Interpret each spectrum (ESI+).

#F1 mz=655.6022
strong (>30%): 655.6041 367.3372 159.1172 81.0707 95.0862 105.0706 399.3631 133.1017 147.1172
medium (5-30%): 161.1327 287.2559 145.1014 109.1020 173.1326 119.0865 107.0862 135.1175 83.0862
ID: C44H79O3+; most likely C44H78O3 as [M+H]+. No structure assigned. Confidence 0.88. Retention time: 17.0 min.
Peak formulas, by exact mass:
- 81.0707 C6H9+
- 83.0862 C6H11+
- 95.0862 C7H11+
- 105.0706 C8H9+
- 107.0862 C8H11+
- 109.1020 C8H13+
- 119.0865 C9H11+
- 133.1017 C10H13+
- 135.1175 C10H15+
- 145.1014 C11H13+
- 147.1172 C11H15+
- 159.1172 C12H15+
- 161.1327 C12H17+
- 173.1326 C13H17+
- 367.3372 C27H43+
- 399.3631 C28H47O+
- 655.6041 precursor

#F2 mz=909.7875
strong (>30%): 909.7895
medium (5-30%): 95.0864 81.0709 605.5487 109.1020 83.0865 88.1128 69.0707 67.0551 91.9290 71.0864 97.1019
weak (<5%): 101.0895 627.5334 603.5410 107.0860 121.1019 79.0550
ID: C57H106NaO6+; most likely C57H106O6 as [M+Na]+. No structure assigned. Class: Glycerolipids. This scan alone may not settle the call. Confidence 0.87. Retention time: 17.0 min.
Peak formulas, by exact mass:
- 67.0551 C5H7+
- 69.0707 C5H9+
- 71.0864 C5H11+
- 79.0550 C6H7+
- 81.0709 C6H9+
- 83.0865 C6H11+
- 95.0864 C7H11+
- 97.1019 C7H13+
- 107.0860 C8H11+
- 109.1020 C8H13+
- 121.1019 C9H13+
- 603.5410 C39H71O4+
- 605.5487 C37H74NaO4+
- 627.5334 C39H72NaO4+
- 909.7895 precursor

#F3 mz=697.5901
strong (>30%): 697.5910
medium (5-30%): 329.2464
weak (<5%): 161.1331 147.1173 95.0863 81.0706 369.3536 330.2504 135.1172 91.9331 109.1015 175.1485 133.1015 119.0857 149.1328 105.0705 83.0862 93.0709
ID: A weak lead: CE 20:3, C47H78O2, [M+Na]+. Confidence 0.54. Retention time: 17.0 min.
Peak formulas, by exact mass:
- 81.0706 C6H9+
- 83.0862 C6H11+
- 93.0709 C7H9+
- 95.0863 C7H11+
- 105.0705 C8H9+
- 109.1015 C8H13+
- 119.0857 C9H11+
- 133.1015 C10H13+
- 135.1172 C10H15+
- 147.1173 C11H15+
- 149.1328 C11H17+
- 161.1331 C12H17+
- 175.1485 C13H19+
- 329.2464 C20H34NaO2+
- 697.5910 precursor

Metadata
Sample origin: Homo sapiens
MS platform: Q-Exactive
Preparation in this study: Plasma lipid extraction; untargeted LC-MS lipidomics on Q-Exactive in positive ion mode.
Material: plasma
Method: positive mode LC-MS, Q-Exactive
Clinical group: early-stage lung cancer
Project: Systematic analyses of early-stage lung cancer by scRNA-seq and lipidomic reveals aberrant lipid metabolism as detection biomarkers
